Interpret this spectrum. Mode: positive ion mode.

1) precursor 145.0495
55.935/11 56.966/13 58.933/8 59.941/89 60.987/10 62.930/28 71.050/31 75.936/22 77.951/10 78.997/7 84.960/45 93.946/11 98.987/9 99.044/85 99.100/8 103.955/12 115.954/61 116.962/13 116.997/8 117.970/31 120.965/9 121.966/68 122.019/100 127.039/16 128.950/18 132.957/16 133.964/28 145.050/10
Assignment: Ion formula C6H9O4+; adduct and structure open. Some main peaks are unassigned, so the spectrum may be mixed. Eluted at 0.3 min.

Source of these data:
Instrument: Q Exactive Plus
Run type: blank
Dataset: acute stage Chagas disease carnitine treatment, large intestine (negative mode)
